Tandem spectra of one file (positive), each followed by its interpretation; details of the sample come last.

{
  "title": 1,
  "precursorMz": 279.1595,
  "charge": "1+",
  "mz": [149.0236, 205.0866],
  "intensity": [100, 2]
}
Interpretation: Tentatively Dibutyl phthalate, CCCCOC(=O)c1ccccc1C(=O)OCCCC or a related isomer (C16H22O4, [M+H]+). Likely class: Benzene and substituted derivatives. RT = 12.5 min Collision energy 30.
Peak assignments: 149.0236 C8H5O3+
Candidates for C16H22O4 [M+H]+, with the chance of each: 0.47 Dibutyl phthalate, CCCCOC(=O)c1ccccc1C(=O)OCCCC | 0.06 Diisobutyl phthalate, CC(C)COC(=O)c1ccccc1C(=O)OCC(C)C | 0.05 Octyl hydrogen phthalate, CCCCCCCCOC(=O)c1ccccc1C(=O)O | 0.42 not listed

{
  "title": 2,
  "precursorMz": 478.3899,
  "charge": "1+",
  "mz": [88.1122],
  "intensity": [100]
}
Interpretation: The ion is C29H52NO4+. A better scan would help confirm this. RT = 12.5 min Collision energy 30.
Peak assignments: 88.1122 C5H14N+

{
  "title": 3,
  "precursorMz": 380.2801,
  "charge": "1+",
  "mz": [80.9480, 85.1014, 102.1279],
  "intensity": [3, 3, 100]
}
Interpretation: Best ion formula, uncertain: C22H38NO4+. RT = 12.6 min Collision energy 30.
Peak assignments: 102.1279 C6H16N+

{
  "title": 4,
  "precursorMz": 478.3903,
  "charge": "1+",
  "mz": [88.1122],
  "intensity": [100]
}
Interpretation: The ion is C29H52NO4+. A better scan would help confirm this. RT = 12.6 min Collision energy 30.
Peak assignments: 88.1122 C5H14N+

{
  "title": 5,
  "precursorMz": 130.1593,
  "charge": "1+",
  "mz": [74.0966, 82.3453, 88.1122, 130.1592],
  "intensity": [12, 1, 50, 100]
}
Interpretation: The ion is C8H20N+. RT = 12.6 min Collision energy 30.
Peak assignments: 130.1592 precursor | 88.1122 C5H14N+ (loss of C3H6) | 74.0966 C4H12N+ (loss of C4H8)

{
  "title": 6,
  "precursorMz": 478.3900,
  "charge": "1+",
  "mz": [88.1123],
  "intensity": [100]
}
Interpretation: The ion is C29H52NO4+. Likely class: Steroids and steroid derivatives. A better scan would help confirm this. RT = 12.6 min Collision energy 30.
Peak assignments: 88.1123 C5H14N+

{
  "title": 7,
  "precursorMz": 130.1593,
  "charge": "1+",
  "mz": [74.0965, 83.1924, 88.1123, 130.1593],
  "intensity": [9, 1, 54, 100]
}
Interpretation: The ion is C8H20N+. RT = 12.6 min Collision energy 30.
Peak assignments: 130.1593 precursor | 88.1123 C5H14N+ (loss of C3H6) | 74.0965 C4H12N+ (loss of C4H8)

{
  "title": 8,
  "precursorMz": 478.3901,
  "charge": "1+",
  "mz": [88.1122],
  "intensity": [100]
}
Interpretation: Best ion formula, uncertain: C29H52NO4+. Likely class: Steroids and steroid derivatives. RT = 12.7 min Collision energy 30.
Peak assignments: 88.1122 C5H14N+

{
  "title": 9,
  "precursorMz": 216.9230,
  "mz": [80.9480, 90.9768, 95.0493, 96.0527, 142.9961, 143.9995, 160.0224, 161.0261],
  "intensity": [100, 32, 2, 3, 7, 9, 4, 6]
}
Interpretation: Probably not a sample metabolite as such: salt cluster ion, C2O2ClF3Na3+. RT = 12.7 min Collision energy 30.

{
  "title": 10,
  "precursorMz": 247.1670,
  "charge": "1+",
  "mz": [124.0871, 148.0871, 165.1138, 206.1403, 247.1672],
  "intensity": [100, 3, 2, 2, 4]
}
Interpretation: Best ion formula, uncertain: C12H19N6+. RT = 12.7 min Collision energy 30.
Peak assignments: 247.1672 precursor | 124.0871 C6H10N3+

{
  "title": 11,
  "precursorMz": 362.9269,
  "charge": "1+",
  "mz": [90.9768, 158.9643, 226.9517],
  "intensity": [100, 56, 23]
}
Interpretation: Likely inorganic or metal-containing ion. RT = 12.7 min Collision energy 30.

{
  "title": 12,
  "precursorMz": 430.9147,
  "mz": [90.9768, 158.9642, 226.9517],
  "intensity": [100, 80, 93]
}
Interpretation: Probably not a sample metabolite as such: salt cluster ion, C6H6O12Na7+. RT = 12.7 min Collision energy 30.

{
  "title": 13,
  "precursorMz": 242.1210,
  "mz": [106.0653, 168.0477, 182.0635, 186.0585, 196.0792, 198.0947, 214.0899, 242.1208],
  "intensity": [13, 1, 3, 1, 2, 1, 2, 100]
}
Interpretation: Best ion formula, uncertain: C12H20NO2S+. The call may need more than this one scan. RT = 12.7 min Collision energy 30.
Peak assignments: 242.1208 precursor | 214.0899 C10H16NO2S+ (loss of C2H4) | 198.0947 C10H16NOS+ (loss of C2H4O) | 196.0792 C10H14NOS+ (loss of C2H6O) | 186.0585 C8H12NO2S+ (loss of C4H8) | 182.0635 C9H12NOS+ (loss of C3H8O) | 168.0477 C8H10NOS+ (loss of C4H10O) | 106.0653 C7H8N+

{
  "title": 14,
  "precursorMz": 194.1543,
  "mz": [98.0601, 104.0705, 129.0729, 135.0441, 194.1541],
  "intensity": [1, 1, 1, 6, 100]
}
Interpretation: The ion is C12H20NO+. A better scan would help confirm this. RT = 12.7 min Collision energy 30.

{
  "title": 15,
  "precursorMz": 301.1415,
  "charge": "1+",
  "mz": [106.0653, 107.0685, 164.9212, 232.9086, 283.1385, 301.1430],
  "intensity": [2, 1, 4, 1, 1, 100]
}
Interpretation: Best ion formula, uncertain: C16H22NaO4+. A better scan would help confirm this. RT = 12.7 min Collision energy 30.

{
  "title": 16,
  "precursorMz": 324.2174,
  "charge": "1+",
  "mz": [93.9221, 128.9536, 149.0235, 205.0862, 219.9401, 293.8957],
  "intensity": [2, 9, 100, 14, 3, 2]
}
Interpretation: [M+NH4]+ of C18H26O4; probably Dipentyl phthalate, CCCCCOC(=O)c1ccccc1C(=O)OCCCCC or a near isomer. RT = 12.7 min Collision energy 30.
Peak assignments: 149.0235 C8H5O3+

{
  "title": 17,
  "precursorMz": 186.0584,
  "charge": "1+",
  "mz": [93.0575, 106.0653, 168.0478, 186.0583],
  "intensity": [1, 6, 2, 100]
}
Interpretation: Best ion formula, uncertain: C8H12NO2S+. The call may need more than this one scan. RT = 12.7 min Collision energy 30.
Peak assignments: 186.0583 precursor | 168.0478 C8H10NOS+ (loss of H2O) | 106.0653 C7H8N+ (loss of CH4O2S) | 93.0575 C6H7N+•

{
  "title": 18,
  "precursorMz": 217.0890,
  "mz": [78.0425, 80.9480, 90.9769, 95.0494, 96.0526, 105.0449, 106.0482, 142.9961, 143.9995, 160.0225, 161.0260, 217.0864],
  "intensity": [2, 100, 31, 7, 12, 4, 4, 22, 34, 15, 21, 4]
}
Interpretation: Neutral losses: C4H8 to 161.0260. Low-mass fragments fit 95.0494 C6H7O+. No formula scored well. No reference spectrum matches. RT = 12.7 min Collision energy 30.

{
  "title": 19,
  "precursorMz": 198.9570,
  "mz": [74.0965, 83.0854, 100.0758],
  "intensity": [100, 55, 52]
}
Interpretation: Probably not a sample metabolite as such: salt cluster ion, C2HO3F3Na3+. A better scan would help confirm this. The spectrum may be mixed. RT = 12.7 min Collision energy 30.

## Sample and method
Species: Arabidopsis thaliana
Instrument: Thermo Q Exactive HF hybrid Orbitrap
Material: plant tissue
Method: lipidomics, CSH C18, positive mode
Data set: Arabidopsis Nit1 knockout metabolomics
